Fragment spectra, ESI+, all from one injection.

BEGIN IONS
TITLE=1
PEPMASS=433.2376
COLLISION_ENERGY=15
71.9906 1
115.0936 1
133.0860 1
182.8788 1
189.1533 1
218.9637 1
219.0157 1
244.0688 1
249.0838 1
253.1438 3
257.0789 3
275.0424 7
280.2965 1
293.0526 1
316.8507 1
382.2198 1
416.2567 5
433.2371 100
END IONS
The ion is C20H37N2O6S+. This scan alone may not settle the call.

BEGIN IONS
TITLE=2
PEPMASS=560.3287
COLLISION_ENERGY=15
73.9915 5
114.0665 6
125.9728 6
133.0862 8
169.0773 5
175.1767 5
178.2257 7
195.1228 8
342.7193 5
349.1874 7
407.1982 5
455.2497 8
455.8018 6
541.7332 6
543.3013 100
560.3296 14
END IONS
Neutral losses: NH3 to 543.3013. Low-mass fragments fit 133.0862 C6H13O3+, 114.0665 C4H8N3O+. No formula scored well. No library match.

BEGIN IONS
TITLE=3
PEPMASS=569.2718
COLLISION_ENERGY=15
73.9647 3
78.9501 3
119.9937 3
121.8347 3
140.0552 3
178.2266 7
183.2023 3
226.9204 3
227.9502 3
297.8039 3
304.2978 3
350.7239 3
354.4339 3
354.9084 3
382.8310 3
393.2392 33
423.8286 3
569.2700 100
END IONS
Ion C27H41N2O11+, likely [M+H]+ of C27H40N2O11; structure open. This scan alone may not settle the call.
Assigned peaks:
569.2700 C27H41N2O11+ precursor
393.2392 C21H33N2O5+
140.0552 C3H10NO5+
119.9937 C2H2NO5+

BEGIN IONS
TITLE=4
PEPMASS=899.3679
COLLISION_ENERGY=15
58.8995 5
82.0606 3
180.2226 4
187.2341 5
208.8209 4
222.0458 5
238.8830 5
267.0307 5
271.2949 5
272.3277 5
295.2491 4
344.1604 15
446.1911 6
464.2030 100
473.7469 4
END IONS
Best ion formula, uncertain: C42H55N6O16+. This scan alone may not settle the call.
Assigned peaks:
446.1911 C34H24N+
344.1604 C18H22N3O4+
295.2491 C16H31N4O+

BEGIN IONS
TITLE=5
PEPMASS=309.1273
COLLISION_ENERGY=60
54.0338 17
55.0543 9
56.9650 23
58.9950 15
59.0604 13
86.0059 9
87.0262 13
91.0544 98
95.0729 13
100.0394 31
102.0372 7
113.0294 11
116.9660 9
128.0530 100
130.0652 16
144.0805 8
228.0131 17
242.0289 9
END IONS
Likely benzylpenilloic acid, CC1(C)SC(CNC(=O)Cc2ccccc2)NC1C(=O)O (C15H20N2O3S, [M+H]+).
Candidates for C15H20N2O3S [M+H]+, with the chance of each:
0.73 benzylpenilloic acid, CC1(C)SC(CNC(=O)Cc2ccccc2)NC1C(=O)O
0.27 something else
Assigned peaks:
144.0805 C10H10N+
130.0652 C9H8N+
128.0530 C6H10NS+
102.0372 C4H8NS+
100.0394 C4H6NO2+
91.0544 C7H7+ benzyl/tropylium
87.0262 C4H7S+
86.0059 C3H4NS+
59.0604 C2H7N2+
58.9950 C2H3S+
55.0543 C4H7+
54.0338 C3H4N+

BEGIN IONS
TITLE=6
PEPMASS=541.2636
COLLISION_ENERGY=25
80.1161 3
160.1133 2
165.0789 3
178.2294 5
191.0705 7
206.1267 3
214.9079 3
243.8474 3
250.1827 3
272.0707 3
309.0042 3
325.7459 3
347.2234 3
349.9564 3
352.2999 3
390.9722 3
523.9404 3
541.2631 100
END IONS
The ion is C22H46KO12+. This ion alone may not settle the call.

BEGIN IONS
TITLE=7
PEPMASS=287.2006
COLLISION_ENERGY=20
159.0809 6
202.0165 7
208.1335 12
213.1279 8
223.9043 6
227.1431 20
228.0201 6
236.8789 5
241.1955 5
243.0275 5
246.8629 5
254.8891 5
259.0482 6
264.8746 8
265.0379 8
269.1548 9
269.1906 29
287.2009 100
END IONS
Ion C19H27O2+, likely [M+H]+ of C19H26O2; structure open.

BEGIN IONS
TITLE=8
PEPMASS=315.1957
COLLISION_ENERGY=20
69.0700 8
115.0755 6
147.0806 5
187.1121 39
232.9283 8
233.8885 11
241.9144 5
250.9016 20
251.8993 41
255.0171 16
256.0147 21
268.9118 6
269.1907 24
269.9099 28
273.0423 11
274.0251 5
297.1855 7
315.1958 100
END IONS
The ion is C20H27O3+.

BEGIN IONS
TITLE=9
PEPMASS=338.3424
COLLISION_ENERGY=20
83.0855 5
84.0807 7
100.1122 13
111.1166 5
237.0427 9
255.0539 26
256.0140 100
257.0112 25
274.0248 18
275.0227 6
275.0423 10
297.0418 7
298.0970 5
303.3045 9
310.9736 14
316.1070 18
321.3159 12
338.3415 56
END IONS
Neutral losses: NH3 to 321.3159. Low-mass fragments fit 100.1122 C6H14N+, 84.0807 C5H10N+. No formula scored well. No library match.

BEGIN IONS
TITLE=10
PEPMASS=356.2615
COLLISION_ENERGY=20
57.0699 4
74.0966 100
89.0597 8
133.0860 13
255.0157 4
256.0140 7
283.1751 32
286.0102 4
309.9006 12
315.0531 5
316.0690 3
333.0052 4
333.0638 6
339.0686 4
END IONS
Low-mass fragments fit 133.0860 C6H13O3+, 89.0597 C4H9O2+, 74.0966 C4H12N+. No formula scored well. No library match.

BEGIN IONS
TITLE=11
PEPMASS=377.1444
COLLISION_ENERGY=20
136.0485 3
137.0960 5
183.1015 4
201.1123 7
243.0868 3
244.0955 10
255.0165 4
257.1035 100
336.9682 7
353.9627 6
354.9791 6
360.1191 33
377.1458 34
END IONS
The ion is C16H25O10+. This ion alone may not settle the call.

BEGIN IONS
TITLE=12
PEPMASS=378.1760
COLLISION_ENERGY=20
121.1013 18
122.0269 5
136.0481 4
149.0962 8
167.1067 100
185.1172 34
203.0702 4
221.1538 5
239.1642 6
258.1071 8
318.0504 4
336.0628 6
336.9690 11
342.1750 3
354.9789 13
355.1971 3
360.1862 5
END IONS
Best ion formula, uncertain: C16H28NO9+.
Assigned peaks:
239.1642 C14H23O3+
221.1538 C14H21O2+
185.1172 C10H17O3+
167.1067 C10H15O2+
149.0962 C10H13O+
121.1013 C9H13+

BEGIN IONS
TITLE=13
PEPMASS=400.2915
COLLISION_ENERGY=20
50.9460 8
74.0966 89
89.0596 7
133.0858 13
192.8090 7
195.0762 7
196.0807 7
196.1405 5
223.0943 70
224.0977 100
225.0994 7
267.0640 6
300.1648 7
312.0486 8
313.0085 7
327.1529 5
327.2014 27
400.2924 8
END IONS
Low-mass fragments fit 133.0858 C6H13O3+, 89.0596 C4H9O2+, 74.0966 C4H12N+. No formula scored well. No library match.

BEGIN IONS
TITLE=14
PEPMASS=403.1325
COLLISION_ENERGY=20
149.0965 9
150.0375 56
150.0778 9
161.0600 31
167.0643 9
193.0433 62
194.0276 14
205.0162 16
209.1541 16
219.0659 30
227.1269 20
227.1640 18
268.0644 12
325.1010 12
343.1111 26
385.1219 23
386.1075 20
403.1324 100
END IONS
Ion C20H23N2O5S+, likely [M+H]+ of C20H22N2O5S; structure open.
Candidates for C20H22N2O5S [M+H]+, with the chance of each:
0.11 COc1ccc(C2C(OC(C)=O)C(=O)N(CCN)c3ccccc3S2=O)cc1 (in silico)
0.06 COc1ccc(C2Sc3cccc(O)c3N(CCN)C(=O)C2OC(C)=O)cc1 (in silico)
0.83 something else
Assigned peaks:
403.1324 C20H23N2O5S+ precursor
385.1219 C20H21N2O4S+
343.1111 C18H19N2O3S+
325.1010 C18H17N2O2S+
268.0644 C12H14NO4S+
219.0659 C12H11O4+
194.0276 C9H8NO2S+
193.0433 C9H9N2OS+
167.0643 C8H11N2S+
161.0600 C10H9O2+
150.0375 C8H8NS+
149.0965 C10H13O+

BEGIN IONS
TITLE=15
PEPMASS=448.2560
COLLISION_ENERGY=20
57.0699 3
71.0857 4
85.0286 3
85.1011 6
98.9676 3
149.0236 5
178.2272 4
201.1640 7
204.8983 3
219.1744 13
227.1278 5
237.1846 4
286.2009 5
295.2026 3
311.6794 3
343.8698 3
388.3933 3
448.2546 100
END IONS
Best ion formula, uncertain: C21H38NO9+. This ion alone may not settle the call.
Assigned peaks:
448.2546 C21H38NO9+ precursor
286.2009 C15H28NO4+
237.1846 C15H25O2+
227.1278 C12H19O4+
219.1744 C15H23O+
201.1640 C15H21+
149.0236 C8H5O3+
85.1011 C6H13+
85.0286 C4H5O2+
71.0857 C5H11+
57.0699 C4H9+

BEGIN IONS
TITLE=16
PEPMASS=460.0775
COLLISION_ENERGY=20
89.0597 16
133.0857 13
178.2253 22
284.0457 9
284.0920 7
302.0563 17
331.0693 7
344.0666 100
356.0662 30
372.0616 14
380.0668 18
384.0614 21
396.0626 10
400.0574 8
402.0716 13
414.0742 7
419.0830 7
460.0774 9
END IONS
Low-mass fragments fit 133.0857 C6H13O3+, 89.0597 C4H9O2+. Commonly read as 89.0597 (polyethylene glycol unit), though other structures fit. Formula candidates: C23H14N3O8+ (score 0.45, explains 73%). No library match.

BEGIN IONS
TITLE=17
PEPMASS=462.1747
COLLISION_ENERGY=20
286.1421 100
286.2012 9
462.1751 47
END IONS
Best ion formula, uncertain: C21H29NNaO9+. This ion alone may not settle the call.
Assigned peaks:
462.1751 C21H29NNaO9+ precursor
286.1421 C15H21NNaO3+

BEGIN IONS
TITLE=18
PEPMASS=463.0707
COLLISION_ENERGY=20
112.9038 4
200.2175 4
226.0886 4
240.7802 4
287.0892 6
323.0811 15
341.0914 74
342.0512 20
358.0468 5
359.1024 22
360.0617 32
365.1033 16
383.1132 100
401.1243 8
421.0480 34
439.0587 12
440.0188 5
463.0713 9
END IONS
Neutral losses: SO3 to 383.1132. No formula scored well. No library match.

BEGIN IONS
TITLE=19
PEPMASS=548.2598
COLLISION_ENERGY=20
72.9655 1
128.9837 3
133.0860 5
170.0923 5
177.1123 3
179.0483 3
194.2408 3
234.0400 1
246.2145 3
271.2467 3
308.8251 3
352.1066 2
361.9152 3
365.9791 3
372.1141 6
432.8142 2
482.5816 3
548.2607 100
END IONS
Low-mass fragments fit 170.0923 C7H12N3O2+, 133.0860 C6H13O3+. Commonly read as 133.0860 (polyethylene glycol unit), though other structures fit. No formula scored well. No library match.

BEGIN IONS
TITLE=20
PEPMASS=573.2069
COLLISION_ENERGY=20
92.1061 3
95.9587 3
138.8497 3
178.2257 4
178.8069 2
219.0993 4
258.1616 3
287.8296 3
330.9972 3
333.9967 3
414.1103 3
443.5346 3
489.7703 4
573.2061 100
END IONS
Best ion formula, uncertain: C28H33N2O11+. This scan alone may not settle the call.

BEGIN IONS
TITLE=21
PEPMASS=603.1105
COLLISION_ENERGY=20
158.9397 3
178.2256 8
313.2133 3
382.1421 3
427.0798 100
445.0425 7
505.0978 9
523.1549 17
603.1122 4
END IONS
Neutral losses: SO3 to 523.1549. No formula scored well. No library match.

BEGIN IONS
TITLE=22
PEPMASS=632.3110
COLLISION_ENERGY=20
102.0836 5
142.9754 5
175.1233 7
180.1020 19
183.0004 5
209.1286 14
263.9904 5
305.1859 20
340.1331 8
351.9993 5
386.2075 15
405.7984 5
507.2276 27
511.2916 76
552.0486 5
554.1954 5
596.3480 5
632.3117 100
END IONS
Best ion formula, uncertain: C31H46N5O7S+.
Assigned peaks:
632.3117 C31H46N5O7S+ precursor
511.2916 C28H39N4O5+
507.2276 C24H35N4O6S+
351.9993 C11H6N5O7S+
305.1859 C17H25N2O3+
209.1286 C11H17N2O2+
180.1020 C10H14NO2+
175.1233 C11H15N2+

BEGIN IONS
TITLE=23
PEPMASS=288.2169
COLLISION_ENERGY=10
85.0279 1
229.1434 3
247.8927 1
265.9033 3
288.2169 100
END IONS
Best ion formula, uncertain: C15H30NO4+.

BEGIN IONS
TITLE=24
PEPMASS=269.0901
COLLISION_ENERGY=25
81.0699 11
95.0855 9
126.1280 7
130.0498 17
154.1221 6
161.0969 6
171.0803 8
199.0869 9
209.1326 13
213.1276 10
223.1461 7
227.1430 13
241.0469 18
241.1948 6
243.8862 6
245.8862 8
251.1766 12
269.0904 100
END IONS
The ion is C13H14N2NaO3+. This ion alone may not settle the call.

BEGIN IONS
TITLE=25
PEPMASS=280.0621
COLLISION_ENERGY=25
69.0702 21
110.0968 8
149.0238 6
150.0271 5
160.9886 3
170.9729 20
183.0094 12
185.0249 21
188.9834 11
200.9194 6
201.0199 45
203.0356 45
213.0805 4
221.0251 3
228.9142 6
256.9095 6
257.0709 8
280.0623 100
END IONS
Low-mass fragments fit 69.0702 C5H9+. No formula scored well. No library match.

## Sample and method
Source given for the study: Homo sapiens
Title: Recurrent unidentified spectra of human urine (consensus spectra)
